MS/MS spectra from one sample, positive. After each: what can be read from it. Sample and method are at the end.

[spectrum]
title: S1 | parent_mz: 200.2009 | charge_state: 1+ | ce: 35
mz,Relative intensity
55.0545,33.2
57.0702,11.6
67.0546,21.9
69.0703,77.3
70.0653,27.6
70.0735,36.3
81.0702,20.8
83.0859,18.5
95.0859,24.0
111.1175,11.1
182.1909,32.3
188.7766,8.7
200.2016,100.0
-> C12H26NO+; most likely C12H25NO as [M+H]+. No structure assigned. Confidence 0.80. Elutes at 9.1 min.
Peaks:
  55.0545 C4H7+
  57.0702 C4H9+
  67.0546 C5H7+
  69.0703 C5H9+
  70.0653 C4H8N+
  81.0702 C6H9+
  83.0859 C6H11+
  95.0859 C7H11+
  111.1175 C8H15+ loss of C4H11NO
  182.1909 C12H24N+ loss of H2O
  200.2016 C12H26NO+ (precursor)

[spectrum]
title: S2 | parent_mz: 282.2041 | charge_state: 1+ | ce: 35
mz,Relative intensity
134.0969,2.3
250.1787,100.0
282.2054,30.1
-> Losses from the precursor: CH4O to 250.1787. Candidate ion formulas, none certain: C14H29NNaO3+ (92% of fragment height). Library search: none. Elutes at 9.3 min.

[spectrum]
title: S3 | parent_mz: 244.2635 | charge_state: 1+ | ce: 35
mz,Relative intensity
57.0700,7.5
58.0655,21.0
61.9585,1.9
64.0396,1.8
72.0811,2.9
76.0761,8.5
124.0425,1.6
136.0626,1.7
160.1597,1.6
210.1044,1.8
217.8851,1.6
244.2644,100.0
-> C15H34NO+; most likely C15H33NO as [M+H]+. No structure assigned. Likely class: Organonitrogen compounds. Confidence 0.89. Elutes at 9.4 min.
Peaks:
  57.0700 C4H9+
  58.0655 C3H8N+
  72.0811 C4H10N+
  76.0761 C3H10NO+
  244.2644 C15H34NO+ (precursor)
Chance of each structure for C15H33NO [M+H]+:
  16% 2-[dodecyl(methyl)amino]ethanol, CCCCCCCCCCCCN(C)CCO
  84% something else

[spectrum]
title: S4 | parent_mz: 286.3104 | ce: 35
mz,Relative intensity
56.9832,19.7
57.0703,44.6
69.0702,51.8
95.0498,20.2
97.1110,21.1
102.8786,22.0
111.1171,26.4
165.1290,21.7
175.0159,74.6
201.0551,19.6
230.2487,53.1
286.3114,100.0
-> The ion is C18H40NO+. This scan alone may not settle the call. Elutes at 9.6 min.

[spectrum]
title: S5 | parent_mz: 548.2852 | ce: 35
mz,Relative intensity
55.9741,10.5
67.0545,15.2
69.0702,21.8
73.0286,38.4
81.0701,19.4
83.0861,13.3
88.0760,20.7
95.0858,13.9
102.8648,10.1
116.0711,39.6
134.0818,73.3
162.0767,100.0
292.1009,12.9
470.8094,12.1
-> Candidate ion formulas, none certain: C29H42NO9+ (81% of fragment height). Assuming C29H42NO9+: fragment formulas: 162.0767 C6H12NO4+, 95.0858 C7H11+, 83.0861 C6H11+, 81.0701 C6H9+, 73.0286 C3H5O2+, 69.0702 C5H9+, 67.0545 C5H7+. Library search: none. The spectrum may be mixed. Elutes at 9.8 min.

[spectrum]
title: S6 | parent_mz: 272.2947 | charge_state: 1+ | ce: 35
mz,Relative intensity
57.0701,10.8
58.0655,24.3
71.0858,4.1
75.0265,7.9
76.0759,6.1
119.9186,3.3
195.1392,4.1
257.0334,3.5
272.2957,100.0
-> C17H38NO+; most likely C17H37NO as [M+H]+. No structure assigned. Confidence 0.88. Elutes at 9.8 min.
Peaks:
  57.0701 C4H9+
  58.0655 C3H8N+
  71.0858 C5H11+
  76.0759 C3H10NO+
  272.2957 C17H38NO+ (precursor)
Chance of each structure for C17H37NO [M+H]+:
  43% 3-tetradecoxypropan-1-amine, CCCCCCCCCCCCCCOCCCN
  57% something else

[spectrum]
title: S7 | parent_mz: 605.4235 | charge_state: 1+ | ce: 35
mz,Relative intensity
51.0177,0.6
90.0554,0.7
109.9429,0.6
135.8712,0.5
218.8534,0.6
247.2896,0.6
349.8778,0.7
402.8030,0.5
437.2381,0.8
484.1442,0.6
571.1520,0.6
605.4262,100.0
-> Tentatively Polidocanol, CCCCCCCCCCCCOCCOCCOCCOCCOCCOCCOCCOCCOCCO or a related isomer (C30H62O10, [M+Na]+). Elutes at 11.1 min.

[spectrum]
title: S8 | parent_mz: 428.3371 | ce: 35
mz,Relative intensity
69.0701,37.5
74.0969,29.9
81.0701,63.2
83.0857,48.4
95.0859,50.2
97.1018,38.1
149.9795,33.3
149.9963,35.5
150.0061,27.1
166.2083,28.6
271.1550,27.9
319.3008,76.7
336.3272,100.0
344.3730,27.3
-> Ion formula probably C24H46NO5+. Confidence 0.75. Elutes at 11.1 min.
Peaks:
  69.0701 C5H9+
  74.0969 C4H12N+
  81.0701 C6H9+
  83.0857 C6H11+
  95.0859 C7H11+
  97.1018 C7H13+
  271.1550 C14H23O5+
  319.3008 C22H39O+
  336.3272 C22H42NO+ loss of C2H4O4

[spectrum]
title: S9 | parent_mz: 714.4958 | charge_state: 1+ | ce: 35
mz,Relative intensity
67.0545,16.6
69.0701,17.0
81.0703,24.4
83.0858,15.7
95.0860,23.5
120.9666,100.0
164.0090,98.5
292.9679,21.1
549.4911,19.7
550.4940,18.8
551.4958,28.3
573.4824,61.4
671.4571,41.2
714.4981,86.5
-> Low-mass fragments fit 95.0860 C7H11+, 83.0858 C6H11+, 81.0703 C6H9+, 69.0701 C5H9+, 67.0545 C5H7+. No formula scored well. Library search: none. Elutes at 11.6 min.

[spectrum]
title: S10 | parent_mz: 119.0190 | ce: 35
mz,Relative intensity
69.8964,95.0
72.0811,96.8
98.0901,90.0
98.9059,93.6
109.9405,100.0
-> Reads as inorganic or metal-containing ion. Confidence 0.65. Elutes at 12.0 min.

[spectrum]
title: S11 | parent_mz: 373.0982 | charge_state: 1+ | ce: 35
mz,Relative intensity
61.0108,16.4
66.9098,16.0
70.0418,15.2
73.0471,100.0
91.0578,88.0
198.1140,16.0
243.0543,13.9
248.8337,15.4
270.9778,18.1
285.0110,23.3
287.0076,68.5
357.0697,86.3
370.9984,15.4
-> Reads as siloxane background ion. Confidence 0.95. Elutes at 12.7 min.

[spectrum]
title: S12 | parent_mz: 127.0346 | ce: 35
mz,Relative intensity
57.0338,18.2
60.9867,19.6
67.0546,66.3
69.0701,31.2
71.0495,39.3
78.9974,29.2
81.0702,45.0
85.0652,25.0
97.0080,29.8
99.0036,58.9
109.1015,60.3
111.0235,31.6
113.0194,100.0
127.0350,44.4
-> Losses from the precursor: C2H4 to 99.0036. Low-mass fragments fit 67.0546 C5H7+. No formula scored well. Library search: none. The spectrum may be mixed. Elutes at 12.8 min.

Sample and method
Species: Vibrio cholerae
MS platform: Thermo Fusion Orbitrap
Study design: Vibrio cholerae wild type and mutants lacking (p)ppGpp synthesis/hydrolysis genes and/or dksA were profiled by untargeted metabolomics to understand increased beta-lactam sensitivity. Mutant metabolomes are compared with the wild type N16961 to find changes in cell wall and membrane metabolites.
Run details: method: rp pos; material: bacterial cells; strain: N16961 background; sample source: Bacterial origin; factor: mutanat
Study: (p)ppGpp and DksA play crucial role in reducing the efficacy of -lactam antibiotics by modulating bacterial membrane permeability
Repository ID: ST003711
